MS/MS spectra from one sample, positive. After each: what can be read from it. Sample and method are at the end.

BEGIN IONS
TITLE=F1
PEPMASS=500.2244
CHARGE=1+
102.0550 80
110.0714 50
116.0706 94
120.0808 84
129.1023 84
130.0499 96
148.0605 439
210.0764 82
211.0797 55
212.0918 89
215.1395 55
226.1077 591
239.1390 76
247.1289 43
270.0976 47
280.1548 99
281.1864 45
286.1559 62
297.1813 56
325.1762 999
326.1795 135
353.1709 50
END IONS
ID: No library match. Candidate ion formulas, none certain: C22H34N3O10+ 0.20. By mass alone: 148.0605 C5H10NO4+, 130.0499 C5H8NO3+, 116.0706 C5H10NO2+, 110.0714 C5H8N3+, 102.0550 C4H8NO2+. Retention 3.3 min.

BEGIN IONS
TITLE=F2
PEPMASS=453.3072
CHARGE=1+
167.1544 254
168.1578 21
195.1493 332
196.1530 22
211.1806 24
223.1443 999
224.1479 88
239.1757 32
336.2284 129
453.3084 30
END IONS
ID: C23H41N4O5+; most likely C23H40N4O5 as [M+H]+. No structure assigned. Confidence 0.73. Retention 3.3 min.
Peak formulas, by exact mass: 167.1544 C10H19N2+; 195.1493 C11H19N2O+; 223.1443 C12H19N2O2+; 336.2284 C18H30N3O3+; 453.3084 C23H41N4O5+ precursor

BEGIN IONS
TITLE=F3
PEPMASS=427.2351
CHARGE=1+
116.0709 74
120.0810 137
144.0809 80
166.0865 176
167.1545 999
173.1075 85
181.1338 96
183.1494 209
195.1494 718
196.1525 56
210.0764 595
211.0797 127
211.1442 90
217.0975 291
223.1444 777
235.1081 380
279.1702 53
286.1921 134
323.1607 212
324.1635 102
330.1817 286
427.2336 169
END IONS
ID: Best ion formula, uncertain: C23H31N4O4+. Confidence 0.65. Retention 3.4 min.
Peak formulas, by exact mass: 116.0709 C5H10NO2+; 144.0809 C10H10N+; 166.0865 C9H12NO2+; 167.1545 C10H19N2+; 173.1075 C11H13N2+; 181.1338 C10H17N2O+; 183.1494 C10H19N2O+; 195.1494 C11H19N2O+; 210.0764 C10H12NO4+; 211.1442 C11H19N2O2+; 217.0975 C12H13N2O2+; 223.1444 C12H19N2O2+; 235.1081 C12H15N2O3+; 279.1702 C15H23N2O3+; 286.1921 C17H24N3O+; 330.1817 C18H24N3O3+ (loss of C5H7NO); 427.2336 C23H31N4O4+ precursor

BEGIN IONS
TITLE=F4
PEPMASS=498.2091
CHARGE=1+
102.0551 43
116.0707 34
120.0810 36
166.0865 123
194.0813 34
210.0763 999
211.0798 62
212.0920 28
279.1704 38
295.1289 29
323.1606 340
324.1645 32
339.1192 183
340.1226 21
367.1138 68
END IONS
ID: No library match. Candidate ion formulas, none certain: C22H32N3O10+ 0.19. Retention 3.4 min.

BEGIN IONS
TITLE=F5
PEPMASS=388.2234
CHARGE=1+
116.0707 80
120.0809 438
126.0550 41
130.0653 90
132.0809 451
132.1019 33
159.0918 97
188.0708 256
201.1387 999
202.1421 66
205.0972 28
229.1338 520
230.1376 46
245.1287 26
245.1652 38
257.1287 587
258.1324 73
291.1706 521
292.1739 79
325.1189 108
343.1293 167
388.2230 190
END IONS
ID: C21H30N3O4+; most likely C21H29N3O4 as [M+H]+. No structure assigned. Confidence 0.85. Retention 3.4 min.
Peak formulas, by exact mass: 116.0707 C5H10NO2+; 126.0550 C6H8NO2+; 130.0653 C9H8N+; 132.0809 C9H10N+; 159.0918 C10H11N2+; 188.0708 C11H10NO2+; 201.1387 C13H17N2+; 229.1338 C14H17N2O+; 257.1287 C15H17N2O2+; 291.1706 C16H23N2O3+ (loss of C5H7NO); 388.2230 C21H30N3O4+ precursor

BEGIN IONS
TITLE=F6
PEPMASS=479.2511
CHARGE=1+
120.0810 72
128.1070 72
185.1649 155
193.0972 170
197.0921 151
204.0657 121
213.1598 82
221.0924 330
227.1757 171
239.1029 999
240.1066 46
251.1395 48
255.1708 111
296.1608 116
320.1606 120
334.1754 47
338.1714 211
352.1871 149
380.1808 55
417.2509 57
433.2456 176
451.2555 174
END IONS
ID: Best ion formula, uncertain: C23H35N4O7+. Another ion of the same compound would help confirm this. Confidence 0.51. Retention 3.5 min.
Peak formulas, by exact mass: 128.1070 C7H14NO+; 185.1649 C10H21N2O+; 193.0972 C10H13N2O2+; 197.0921 C9H13N2O3+; 204.0657 C11H10NO3+; 213.1598 C11H21N2O2+; 221.0924 C11H13N2O3+; 227.1757 C12H23N2O2+; 239.1029 C11H15N2O4+; 251.1395 C13H19N2O3+; 255.1708 C13H23N2O3+; 296.1608 C14H22N3O4+; 320.1606 C16H22N3O4+; 334.1754 C17H24N3O4+; 338.1714 C16H24N3O5+; 352.1871 C17H26N3O5+; 380.1808 C18H26N3O6+ (loss of C5H9NO); 417.2509 C22H33N4O4+ (loss of CH2O3); 433.2456 C22H33N4O5+ (loss of CH2O2); 451.2555 C22H35N4O6+ (loss of CO)

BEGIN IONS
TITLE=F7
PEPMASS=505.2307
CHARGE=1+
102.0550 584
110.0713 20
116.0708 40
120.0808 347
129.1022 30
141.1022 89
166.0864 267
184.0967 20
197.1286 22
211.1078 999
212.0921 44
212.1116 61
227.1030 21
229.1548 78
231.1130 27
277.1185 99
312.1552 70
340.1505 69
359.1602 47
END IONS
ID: Best ion formula, uncertain: C24H33N4O8+. Confidence 0.52. Retention 3.5 min.
Peak formulas, by exact mass: 102.0550 C4H8NO2+; 141.1022 C7H13N2O+; 166.0864 C9H12NO2+; 211.1078 C10H15N2O3+; 212.0921 C10H14NO4+; 229.1548 C11H21N2O3+; 277.1185 C14H17N2O4+; 312.1552 C14H22N3O5+; 340.1505 C15H22N3O6+; 359.1602 C19H23N2O5+

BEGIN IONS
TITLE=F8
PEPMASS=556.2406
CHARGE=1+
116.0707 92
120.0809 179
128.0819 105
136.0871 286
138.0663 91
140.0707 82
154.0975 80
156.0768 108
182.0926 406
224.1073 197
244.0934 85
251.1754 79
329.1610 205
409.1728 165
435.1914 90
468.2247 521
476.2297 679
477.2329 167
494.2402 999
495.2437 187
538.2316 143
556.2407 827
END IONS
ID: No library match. Candidate ion formulas, none certain: C27H34N5O8+ 0.48. Neutral losses: H2O to 538.2316. By mass alone: 156.0768 C6H10N3O2+, 154.0975 C7H12N3O+, 140.0707 C7H10NO2+, 138.0663 C6H8N3O+, 136.0871 C7H10N3+, 128.0819 C5H10N3O+, 116.0707 C5H10NO2+. Retention 3.5 min.

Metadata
Species: Streptomyces sp. OK885
Instrument: Q Exactive
Strain: Streptomyces sp. OK885
Extract: methanol-water (1:1)
Material: culture supernatant
Method: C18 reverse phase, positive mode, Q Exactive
Medium: R2A
Study: Populus trees 153 microbial isolates
Keywords: Populus tree, Plant-microbiome
